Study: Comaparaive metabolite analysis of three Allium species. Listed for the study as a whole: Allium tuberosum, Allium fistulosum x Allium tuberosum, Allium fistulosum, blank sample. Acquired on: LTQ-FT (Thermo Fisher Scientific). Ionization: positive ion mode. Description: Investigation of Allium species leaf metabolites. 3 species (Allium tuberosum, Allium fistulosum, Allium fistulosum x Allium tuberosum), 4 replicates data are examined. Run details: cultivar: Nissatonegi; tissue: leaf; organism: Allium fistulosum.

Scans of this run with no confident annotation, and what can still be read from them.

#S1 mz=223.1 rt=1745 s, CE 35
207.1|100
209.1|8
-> Reads as siloxane background ion. A better scan would help confirm this. The spectrum may be mixed.

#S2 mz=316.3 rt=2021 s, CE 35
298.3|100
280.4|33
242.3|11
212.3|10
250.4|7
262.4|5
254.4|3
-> Tentative composition C18H38NO3+. A better scan would help confirm this.

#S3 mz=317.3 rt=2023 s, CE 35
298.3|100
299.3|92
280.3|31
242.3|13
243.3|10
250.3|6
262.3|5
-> Tentative composition C18H38NO3+. What was isolated is the M+1 isotope of that ion. The spectrum may be mixed.

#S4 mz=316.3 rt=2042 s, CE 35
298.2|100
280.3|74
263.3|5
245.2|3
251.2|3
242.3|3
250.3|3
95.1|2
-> Ion formula C18H38NO3+; adduct and structure open. A better scan would help confirm this.

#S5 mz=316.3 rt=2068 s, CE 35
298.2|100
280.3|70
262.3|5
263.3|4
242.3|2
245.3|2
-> Tentative composition C18H38NO3+. A better scan would help confirm this.

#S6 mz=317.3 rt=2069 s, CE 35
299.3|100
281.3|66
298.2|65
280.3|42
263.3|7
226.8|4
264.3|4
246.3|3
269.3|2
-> Tentative composition C18H38NO3+. What was isolated is the M+1 isotope of that ion.

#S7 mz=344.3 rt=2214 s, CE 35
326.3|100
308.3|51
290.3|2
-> Ion formula C20H42NO3+; adduct and structure open. A better scan would help confirm this.

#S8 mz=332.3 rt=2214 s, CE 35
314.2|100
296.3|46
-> Tentative composition C19H42NO3+. A better scan would help confirm this.

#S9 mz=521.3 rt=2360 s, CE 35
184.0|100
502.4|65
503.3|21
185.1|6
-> Tentative composition C26H51NO7P+. What was isolated is the M+1 isotope of that ion.

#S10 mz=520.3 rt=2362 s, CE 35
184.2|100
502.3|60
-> Tentative composition C26H51NO7P+. A better scan would help confirm this.

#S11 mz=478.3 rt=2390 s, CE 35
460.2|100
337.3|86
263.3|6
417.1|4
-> Tentative composition C23H45NO7P+. A better scan would help confirm this.

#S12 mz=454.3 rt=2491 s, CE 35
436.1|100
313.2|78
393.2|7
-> Tentative composition C21H45NO7P+. A better scan would help confirm this.

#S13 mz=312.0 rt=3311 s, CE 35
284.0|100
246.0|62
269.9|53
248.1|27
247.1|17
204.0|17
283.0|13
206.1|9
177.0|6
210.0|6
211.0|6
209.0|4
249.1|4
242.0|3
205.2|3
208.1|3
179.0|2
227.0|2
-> Reads as inorganic or metal-containing ion. A better scan would help confirm this.

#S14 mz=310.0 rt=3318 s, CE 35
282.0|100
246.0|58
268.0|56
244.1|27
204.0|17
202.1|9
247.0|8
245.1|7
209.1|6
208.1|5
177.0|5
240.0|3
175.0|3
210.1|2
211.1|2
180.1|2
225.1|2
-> Reads as inorganic or metal-containing ion. A better scan would help confirm this.

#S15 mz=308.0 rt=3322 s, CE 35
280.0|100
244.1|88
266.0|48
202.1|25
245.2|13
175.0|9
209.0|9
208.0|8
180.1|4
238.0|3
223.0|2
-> Reads as inorganic or metal-containing ion. A better scan would help confirm this.

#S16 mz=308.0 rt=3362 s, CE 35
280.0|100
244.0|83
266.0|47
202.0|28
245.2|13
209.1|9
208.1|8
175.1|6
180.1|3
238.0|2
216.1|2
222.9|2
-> Reads as inorganic or metal-containing ion. A better scan would help confirm this.
